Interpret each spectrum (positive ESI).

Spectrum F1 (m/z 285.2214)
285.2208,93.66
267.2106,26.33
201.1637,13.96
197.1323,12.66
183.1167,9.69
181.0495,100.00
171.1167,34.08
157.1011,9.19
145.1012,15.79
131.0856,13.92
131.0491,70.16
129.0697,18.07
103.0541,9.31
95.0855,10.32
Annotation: The ion is C20H29O+. Retention 6.1 min.
Peaks:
285.2208 = C20H29O+ precursor
267.2106 = C20H27+ (loss of H2O)
201.1637 = C15H21+ (loss of C5H8O)
197.1323 = C15H17+ (loss of C5H12O)
183.1167 = C14H15+
171.1167 = C13H15+
157.1011 = C12H13+
145.1012 = C11H13+
131.0856 = C10H11+
131.0491 = C9H7O+
129.0697 = C10H9+
103.0541 = C8H7+
95.0855 = C7H11+

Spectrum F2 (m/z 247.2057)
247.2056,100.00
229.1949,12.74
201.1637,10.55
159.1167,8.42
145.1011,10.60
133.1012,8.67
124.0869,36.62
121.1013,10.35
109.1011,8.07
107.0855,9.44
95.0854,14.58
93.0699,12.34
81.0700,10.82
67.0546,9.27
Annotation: The ion is C17H27O+. Retention 6.2 min.
Peaks:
247.2056 = C17H27O+ precursor
229.1949 = C17H25+ (loss of H2O)
201.1637 = C15H21+ (loss of C2H6O)
159.1167 = C12H15+ (loss of C5H12O)
145.1011 = C11H13+
133.1012 = C10H13+
109.1011 = C8H13+
107.0855 = C8H11+
95.0854 = C7H11+
93.0699 = C7H9+
81.0700 = C6H9+
67.0546 = C5H7+

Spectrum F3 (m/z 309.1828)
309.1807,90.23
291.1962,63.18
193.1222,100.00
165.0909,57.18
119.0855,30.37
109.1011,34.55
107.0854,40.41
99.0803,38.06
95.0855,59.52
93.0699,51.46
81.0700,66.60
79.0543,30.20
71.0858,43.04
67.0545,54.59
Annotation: Best ion formula, uncertain: C19H26NaO2+. This ion alone may not settle the call. Retention 6.2 min.
Peaks:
309.1807 = C19H26NaO2+ precursor
193.1222 = C12H17O2+
165.0909 = C10H13O2+
119.0855 = C9H11+
109.1011 = C8H13+
107.0854 = C8H11+
99.0803 = C6H11O+
95.0855 = C7H11+
93.0699 = C7H9+
81.0700 = C6H9+
79.0543 = C6H7+
71.0858 = C5H11+
67.0545 = C5H7+

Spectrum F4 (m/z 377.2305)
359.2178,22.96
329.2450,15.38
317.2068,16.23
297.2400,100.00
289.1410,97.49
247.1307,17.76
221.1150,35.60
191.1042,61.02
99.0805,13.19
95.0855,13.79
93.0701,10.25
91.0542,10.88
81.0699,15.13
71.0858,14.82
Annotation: Small ions: 99.0805 C6H11O+, 95.0855 C7H11+, 93.0701 C7H9+, 91.0542 C7H7+, 81.0699 C6H9+, 71.0858 C5H11+. No formula scored well. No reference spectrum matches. Retention 6.2 min.

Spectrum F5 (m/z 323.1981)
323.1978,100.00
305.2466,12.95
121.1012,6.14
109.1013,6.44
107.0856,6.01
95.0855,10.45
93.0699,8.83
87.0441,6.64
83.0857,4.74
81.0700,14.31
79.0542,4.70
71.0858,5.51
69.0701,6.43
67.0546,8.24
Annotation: Best ion formula, uncertain: C20H28NaO2+. Retention 6.3 min.
Peaks:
323.1978 = C20H28NaO2+ precursor
109.1013 = C8H13+
107.0856 = C8H11+
95.0855 = C7H11+
93.0699 = C7H9+
87.0441 = C4H7O2+
83.0857 = C6H11+
81.0700 = C6H9+
79.0542 = C6H7+
71.0858 = C5H11+
69.0701 = C5H9+
67.0546 = C5H7+

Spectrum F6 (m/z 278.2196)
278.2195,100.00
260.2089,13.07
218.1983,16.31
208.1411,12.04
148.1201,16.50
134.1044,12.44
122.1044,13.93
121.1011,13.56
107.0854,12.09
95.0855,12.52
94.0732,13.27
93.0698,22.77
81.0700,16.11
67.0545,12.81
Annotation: The ion is C18H29O2+. What was isolated is the M+1 isotope of that ion. Retention 6.3 min.

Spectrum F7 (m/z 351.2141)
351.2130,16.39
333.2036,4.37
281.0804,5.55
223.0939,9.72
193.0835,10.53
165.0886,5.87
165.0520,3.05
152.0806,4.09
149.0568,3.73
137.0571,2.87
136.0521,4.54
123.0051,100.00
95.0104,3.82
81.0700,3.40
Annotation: Best ion formula, uncertain: C18H32NaO5+. Retention 6.3 min.
Peaks:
351.2130 = C18H32NaO5+ precursor
333.2036 = C18H30NaO4+ (loss of H2O)
223.0939 = C10H16NaO4+
193.0835 = C9H14NaO3+
165.0886 = C8H14NaO2+
123.0051 = C4H4NaO3+

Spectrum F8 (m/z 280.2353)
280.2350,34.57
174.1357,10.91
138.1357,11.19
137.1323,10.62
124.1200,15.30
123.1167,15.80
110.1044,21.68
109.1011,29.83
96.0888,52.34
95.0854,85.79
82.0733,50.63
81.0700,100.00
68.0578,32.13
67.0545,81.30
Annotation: The ion is C18H31O2+. Likely class: Fatty Acyls. What was isolated is the M+1 isotope of that ion. Retention 6.3 min.

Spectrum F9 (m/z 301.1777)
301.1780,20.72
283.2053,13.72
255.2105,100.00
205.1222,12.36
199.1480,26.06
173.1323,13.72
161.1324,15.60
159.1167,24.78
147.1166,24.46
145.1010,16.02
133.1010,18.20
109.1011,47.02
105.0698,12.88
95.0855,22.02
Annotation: Small ions: 173.1323 C13H17+, 161.1324 C12H17+, 159.1167 C12H15+, 147.1166 C11H15+, 145.1010 C11H13+, 133.1010 C10H13+, 109.1011 C8H13+, 105.0698 C8H9+, 95.0855 C7H11+. No formula scored well. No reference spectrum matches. Retention 6.5 min.

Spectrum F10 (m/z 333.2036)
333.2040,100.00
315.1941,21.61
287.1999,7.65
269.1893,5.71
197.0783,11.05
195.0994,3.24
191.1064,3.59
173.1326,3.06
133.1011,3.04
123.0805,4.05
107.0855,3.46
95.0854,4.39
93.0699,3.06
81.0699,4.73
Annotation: Best ion formula, uncertain: C18H30NaO4+. Retention 6.5 min.
Peaks:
333.2040 = C18H30NaO4+ precursor
197.0783 = C8H14NaO4+
195.0994 = C9H16NaO3+
191.1064 = C12H15O2+
173.1326 = C13H17+
133.1011 = C10H13+
123.0805 = C8H11O+
107.0855 = C8H11+
95.0854 = C7H11+
93.0699 = C7H9+
81.0699 = C6H9+

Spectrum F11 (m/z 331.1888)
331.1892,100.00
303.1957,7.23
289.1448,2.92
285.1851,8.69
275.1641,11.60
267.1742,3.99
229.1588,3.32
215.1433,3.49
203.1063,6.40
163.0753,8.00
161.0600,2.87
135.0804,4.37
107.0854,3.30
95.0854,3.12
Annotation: Best ion formula, uncertain: C20H27O4+. Retention 6.5 min.
Peaks:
331.1892 = C20H27O4+ precursor
303.1957 = C19H27O3+ (loss of CO)
285.1851 = C19H25O2+ (loss of CH2O2)
275.1641 = C17H23O3+ (loss of C3H4O)
267.1742 = C19H23O+ (loss of CH2O2 + H2O)
229.1588 = C16H21O+
215.1433 = C15H19O+
203.1063 = C13H15O2+
163.0753 = C10H11O2+
161.0600 = C10H9O2+
135.0804 = C9H11O+
107.0854 = C8H11+
95.0854 = C7H11+

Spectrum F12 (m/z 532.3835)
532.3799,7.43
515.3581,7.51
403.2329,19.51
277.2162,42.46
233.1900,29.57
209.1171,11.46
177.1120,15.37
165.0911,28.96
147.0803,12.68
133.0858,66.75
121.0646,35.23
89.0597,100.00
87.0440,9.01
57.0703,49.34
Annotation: Likely CC(C)(C)CC(C)(C)c1ccc(OCCOCCOCCOCCOCCOCCOCCO)cc1 (C28H50O8, [M+NH4]+). Retention 6.5 min.
Structure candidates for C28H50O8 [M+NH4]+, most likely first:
CC(C)(C)CC(C)(C)c1ccc(OCCOCCOCCOCCOCCOCCOCCO)cc1, p=77%
none of these, p=23%
Peaks:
532.3799 = C28H54NO8+ precursor
515.3581 = C28H51O8+ (loss of NH3)
403.2329 = C20H35O8+ from *c1ccc(OCCOCCOCCOCCOCCOCCOCCO)cc1
277.2162 = C18H29O2+ from *CCOCCOc1ccc(C(C)(C)CC(C)(C)C)cc1
233.1900 = C16H25O+ from *CCOc1ccc(C(C)(C)CC(C)(C)C)cc1
209.1171 = C12H17O3+
165.0911 = C10H13O2+
147.0803 = C10H11O+
121.0646 = C8H9O+
87.0440 = C4H7O2+
57.0703 = C4H9+ from *C(C)(C)C

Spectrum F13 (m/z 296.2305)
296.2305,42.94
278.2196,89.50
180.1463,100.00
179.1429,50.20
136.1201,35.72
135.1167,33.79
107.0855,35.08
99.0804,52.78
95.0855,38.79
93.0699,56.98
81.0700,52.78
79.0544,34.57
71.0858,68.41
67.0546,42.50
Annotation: The ion is C18H31O3+. What was isolated is the M+1 isotope of that ion. Retention 6.5 min.

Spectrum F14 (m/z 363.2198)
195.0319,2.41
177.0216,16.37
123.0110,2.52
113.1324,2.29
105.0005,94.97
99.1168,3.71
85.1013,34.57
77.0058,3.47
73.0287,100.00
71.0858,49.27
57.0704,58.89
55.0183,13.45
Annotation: Best ion formula, uncertain: C18H35O5S+. Retention 6.6 min.
Structure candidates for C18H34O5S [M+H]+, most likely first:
CCCCCCCCCCCCOC(=O)CCS(=O)CCC(=O)O (in silico), p=17%
none of these, p=83%
Peaks:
177.0216 = C6H9O4S+
105.0005 = C3H5O2S+
85.1013 = C6H13+
73.0287 = C3H5O2+
71.0858 = C5H11+
57.0704 = C4H9+
55.0183 = C3H3O+

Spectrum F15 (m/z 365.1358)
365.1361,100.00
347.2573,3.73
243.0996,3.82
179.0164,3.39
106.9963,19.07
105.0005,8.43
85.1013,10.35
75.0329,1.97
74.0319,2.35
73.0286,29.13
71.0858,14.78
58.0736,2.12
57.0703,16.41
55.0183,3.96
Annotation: Best ion formula, uncertain: C20H22NaO5+. Retention 6.6 min.
Peaks:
365.1361 = C20H22NaO5+ precursor
243.0996 = C13H16NaO3+
85.1013 = C6H13+
73.0286 = C3H5O2+
71.0858 = C5H11+
57.0703 = C4H9+
55.0183 = C3H3O+

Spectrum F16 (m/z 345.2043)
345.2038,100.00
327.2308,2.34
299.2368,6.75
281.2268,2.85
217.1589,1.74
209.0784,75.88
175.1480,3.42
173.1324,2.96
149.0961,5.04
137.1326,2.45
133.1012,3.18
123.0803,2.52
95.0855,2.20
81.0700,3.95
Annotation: Best ion formula, uncertain: C19H30NaO4+. This ion alone may not settle the call. Retention 6.6 min.
Peaks:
345.2038 = C19H30NaO4+ precursor
209.0784 = C9H14NaO4+
175.1480 = C13H19+
149.0961 = C10H13O+
133.1012 = C10H13+
81.0700 = C6H9+

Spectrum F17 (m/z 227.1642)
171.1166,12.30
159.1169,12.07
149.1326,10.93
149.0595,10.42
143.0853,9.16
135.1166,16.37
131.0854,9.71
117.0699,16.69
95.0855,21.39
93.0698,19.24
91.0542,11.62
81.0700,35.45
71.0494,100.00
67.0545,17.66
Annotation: A weak lead: FA 12:2;O methyl ester, C13H22O3, [M+H]+. Retention 6.7 min.
Peaks:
159.1169 = C12H15+ (loss of CH8O3)
149.1326 = C11H17+ (loss of C2H6O3)
143.0853 = C11H11+ (loss of C2H12O3)
135.1166 = C10H15+ (loss of C3H8O3)
131.0854 = C10H11+ (loss of C3H12O3)
117.0699 = C9H9+
95.0855 = C7H11+
93.0698 = C7H9+
91.0542 = C7H7+
81.0700 = C6H9+
71.0494 = C4H7O+
67.0545 = C5H7+

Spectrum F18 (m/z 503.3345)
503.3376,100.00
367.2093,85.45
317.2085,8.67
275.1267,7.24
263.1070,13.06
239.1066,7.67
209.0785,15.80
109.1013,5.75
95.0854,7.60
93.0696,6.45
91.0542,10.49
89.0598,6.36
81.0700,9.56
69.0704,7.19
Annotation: Small ions: 109.1013 C8H13+, 95.0854 C7H11+, 93.0696 C7H9+, 91.0542 C7H7+, 89.0598 C4H9O2+, 81.0700 C6H9+, 69.0704 C5H9+. Ranked ion formulas (unconfirmed): C28H48NaO6+ (89% of fragment height). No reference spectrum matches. Retention 6.7 min.

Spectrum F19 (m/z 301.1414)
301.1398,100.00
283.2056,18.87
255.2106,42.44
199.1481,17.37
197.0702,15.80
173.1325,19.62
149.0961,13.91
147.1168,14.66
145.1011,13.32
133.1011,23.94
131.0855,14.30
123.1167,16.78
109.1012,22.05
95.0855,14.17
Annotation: Best ion formula, uncertain: C16H22NaO4+. A better scan would help confirm this. Retention 6.8 min.
Peaks:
301.1398 = C16H22NaO4+ precursor
199.1481 = C15H19+
173.1325 = C13H17+
149.0961 = C10H13O+
147.1168 = C11H15+
145.1011 = C11H13+
133.1011 = C10H13+
131.0855 = C10H11+
123.1167 = C9H15+
109.1012 = C8H13+
95.0855 = C7H11+

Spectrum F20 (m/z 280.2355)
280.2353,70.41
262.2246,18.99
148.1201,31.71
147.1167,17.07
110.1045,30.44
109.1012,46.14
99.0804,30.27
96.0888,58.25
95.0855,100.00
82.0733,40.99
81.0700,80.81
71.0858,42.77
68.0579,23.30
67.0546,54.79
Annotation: The ion is C18H31O2+. Likely class: Fatty Acyls. What was isolated is the M+1 isotope of that ion. Retention 6.8 min.

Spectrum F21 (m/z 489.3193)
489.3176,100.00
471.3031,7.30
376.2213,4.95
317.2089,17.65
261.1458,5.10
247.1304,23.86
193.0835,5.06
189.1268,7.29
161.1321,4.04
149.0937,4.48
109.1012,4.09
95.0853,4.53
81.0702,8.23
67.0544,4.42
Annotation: Small ions: 161.1321 C12H17+, 109.1012 C8H13+, 95.0853 C7H11+, 81.0702 C6H9+, 67.0544 C5H7+. Ranked ion formulas (unconfirmed): C27H46NaO6+ (94% of fragment height). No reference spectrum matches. Retention 6.8 min.

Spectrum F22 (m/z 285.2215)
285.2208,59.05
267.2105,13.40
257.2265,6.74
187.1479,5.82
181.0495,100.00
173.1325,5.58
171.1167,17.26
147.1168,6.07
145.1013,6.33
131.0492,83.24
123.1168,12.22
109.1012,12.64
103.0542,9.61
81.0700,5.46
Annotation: The ion is C20H29O+. Retention 6.8 min.
Peaks:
285.2208 = C20H29O+ precursor
267.2105 = C20H27+ (loss of H2O)
257.2265 = C19H29+ (loss of CO)
187.1479 = C14H19+ (loss of C6H10O)
173.1325 = C13H17+
171.1167 = C13H15+
147.1168 = C11H15+
145.1013 = C11H13+
131.0492 = C9H7O+
123.1168 = C9H15+
109.1012 = C8H13+
103.0542 = C8H7+
81.0700 = C6H9+

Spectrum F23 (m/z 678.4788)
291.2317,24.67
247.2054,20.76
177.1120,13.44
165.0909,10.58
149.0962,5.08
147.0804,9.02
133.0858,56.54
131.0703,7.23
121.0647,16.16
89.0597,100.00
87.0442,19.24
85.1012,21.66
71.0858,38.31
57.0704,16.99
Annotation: Tentatively CCCCCCCCCc1ccc(OCCOCCOCCOCCOCCOCCOCCOCCOCCOCCO)cc1 or a related isomer (C35H64O11, [M+NH4]+). Retention 6.8 min.
Structure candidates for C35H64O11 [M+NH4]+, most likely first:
CCCCCCCCCc1ccc(OCCOCCOCCOCCOCCOCCOCCOCCOCCOCCO)cc1, p=18%
CCCCCCC(C)(C)c1ccc(OCCOCCOCCOCCOCCOCCOCCOCCOCCOCCO)cc1, p=14%
CC(C)CC(C)CC(C)c1ccc(OCCOCCOCCOCCOCCOCCOCCOCCOCCOCCO)cc1, p=6%
none of these, p=62%
Peaks:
291.2317 = C19H31O2+
247.2054 = C17H27O+
177.1120 = C8H17O4+
165.0909 = C10H13O2+
149.0962 = C10H13O+
147.0804 = C10H11O+
133.0858 = C6H13O3+
131.0703 = C6H11O3+
121.0647 = C8H9O+
89.0597 = C4H9O2+
87.0442 = C4H7O2+
85.1012 = C6H13+
71.0858 = C5H11+
57.0704 = C4H9+

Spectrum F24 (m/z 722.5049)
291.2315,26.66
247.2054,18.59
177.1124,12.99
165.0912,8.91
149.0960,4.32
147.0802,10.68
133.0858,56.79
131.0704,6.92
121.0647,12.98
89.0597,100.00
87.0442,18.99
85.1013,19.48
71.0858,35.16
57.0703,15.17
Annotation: Tentatively CCCCCCCCCc1ccc(OCCOCCOCCOCCOCCOCCOCCOCCOCCOCCOCCO)cc1 or a related isomer (C37H68O12, [M+NH4]+). Retention 6.9 min.
Structure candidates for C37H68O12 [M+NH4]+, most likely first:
CCCCCCCCCc1ccc(OCCOCCOCCOCCOCCOCCOCCOCCOCCOCCOCCO)cc1, p=37%
CCCCCCC(C)(C)c1ccc(OCCOCCOCCOCCOCCOCCOCCOCCOCCOCCOCCO)cc1, p=11%
CCC(C)CCC(CC)c1ccc(OCCOCCOCCOCCOCCOCCOCCOCCOCCOCCOCCO)cc1, p=6%
none of these, p=46%
Peaks:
291.2315 = C19H31O2+
247.2054 = C17H27O+
177.1124 = C8H17O4+
165.0912 = C10H13O2+
149.0960 = C10H13O+
147.0802 = C10H11O+
133.0858 = C6H13O3+
131.0704 = C6H11O3+
121.0647 = C8H9O+
89.0597 = C4H9O2+
87.0442 = C4H7O2+
85.1013 = C6H13+
71.0858 = C5H11+
57.0703 = C4H9+

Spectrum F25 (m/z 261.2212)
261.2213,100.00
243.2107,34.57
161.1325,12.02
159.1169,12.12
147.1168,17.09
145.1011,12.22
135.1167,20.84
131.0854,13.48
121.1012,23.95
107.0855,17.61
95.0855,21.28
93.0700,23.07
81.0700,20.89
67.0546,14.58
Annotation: A weak lead: FA 18:3, C18H30O2, [M+H-H2O]+. Retention 6.9 min.
Peaks:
261.2213 = C18H29O+ precursor
243.2107 = C18H27+ (loss of H2O)
161.1325 = C12H17+
159.1169 = C12H15+
147.1168 = C11H15+
145.1011 = C11H13+
135.1167 = C10H15+
131.0854 = C10H11+
107.0855 = C8H11+
95.0855 = C7H11+
93.0700 = C7H9+
81.0700 = C6H9+
67.0546 = C5H7+

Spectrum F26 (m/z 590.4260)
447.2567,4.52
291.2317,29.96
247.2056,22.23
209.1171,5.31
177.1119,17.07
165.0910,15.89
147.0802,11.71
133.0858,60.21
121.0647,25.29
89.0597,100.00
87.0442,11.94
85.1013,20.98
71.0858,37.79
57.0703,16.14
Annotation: Tentatively CCCCCCCCCc1ccc(OCCOCCOCCOCCOCCOCCOCCOCCO)cc1 or a related isomer (C31H56O9, [M+NH4]+). Likely class: Phenol ethers. Retention 6.9 min.
Structure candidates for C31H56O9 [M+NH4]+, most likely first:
CCCCCCCCCc1ccc(OCCOCCOCCOCCOCCOCCOCCOCCO)cc1, p=30%
CCCCCCC(C)(C)c1ccc(OCCOCCOCCOCCOCCOCCOCCOCCO)cc1, p=20%
none of these, p=50%
Peaks:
291.2317 = C19H31O2+
247.2056 = C17H27O+
209.1171 = C12H17O3+
165.0910 = C10H13O2+
147.0802 = C10H11O+
121.0647 = C8H9O+
87.0442 = C4H7O2+
85.1013 = C6H13+
71.0858 = C5H11+
57.0703 = C4H9+

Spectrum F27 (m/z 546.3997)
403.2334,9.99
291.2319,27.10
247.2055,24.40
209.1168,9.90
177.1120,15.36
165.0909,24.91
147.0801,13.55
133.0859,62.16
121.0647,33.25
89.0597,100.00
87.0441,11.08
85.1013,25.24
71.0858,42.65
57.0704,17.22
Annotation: Tentatively CCCCCCCCCc1ccc(OCCOCCOCCOCCOCCOCCOCCO)cc1 or a related isomer (C29H52O8, [M+NH4]+). Retention 6.9 min.
Structure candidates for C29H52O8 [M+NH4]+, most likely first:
CCCCCCCCCc1ccc(OCCOCCOCCOCCOCCOCCOCCO)cc1, p=22%
CCCCCCC(C)(C)c1ccc(OCCOCCOCCOCCOCCOCCOCCO)cc1, p=18%
none of these, p=60%
Peaks:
403.2334 = C20H35O8+
291.2319 = C19H31O2+
247.2055 = C17H27O+
209.1168 = C12H17O3+
165.0909 = C10H13O2+
147.0801 = C10H11O+
121.0647 = C8H9O+
87.0441 = C4H7O2+
85.1013 = C6H13+
71.0858 = C5H11+
57.0704 = C4H9+

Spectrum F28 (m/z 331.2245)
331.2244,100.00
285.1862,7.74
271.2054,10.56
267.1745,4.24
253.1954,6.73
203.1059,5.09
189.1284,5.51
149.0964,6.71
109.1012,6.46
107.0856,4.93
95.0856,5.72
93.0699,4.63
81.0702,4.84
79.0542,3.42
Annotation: Small ions: 149.0964 C10H13O+, 109.1012 C8H13+, 107.0856 C8H11+, 95.0856 C7H11+, 93.0699 C7H9+, 81.0702 C6H9+, 79.0542 C6H7+. No formula scored well. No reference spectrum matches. Retention 7.0 min.

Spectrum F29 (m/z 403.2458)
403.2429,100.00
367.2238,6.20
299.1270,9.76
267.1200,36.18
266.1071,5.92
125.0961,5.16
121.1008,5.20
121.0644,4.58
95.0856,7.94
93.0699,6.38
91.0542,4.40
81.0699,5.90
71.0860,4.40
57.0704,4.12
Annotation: Neutral losses: 2 H2O to 367.2238. Small ions: 125.0961 C8H13O+, 121.0644 C8H9O+, 95.0856 C7H11+, 93.0699 C7H9+, 91.0542 C7H7+, 81.0699 C6H9+, 71.0860 C5H11+. No formula scored well. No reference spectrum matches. Retention 7.0 min.

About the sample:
Source given for the study: environmental samples
Acquired on: Q Exactive
Method: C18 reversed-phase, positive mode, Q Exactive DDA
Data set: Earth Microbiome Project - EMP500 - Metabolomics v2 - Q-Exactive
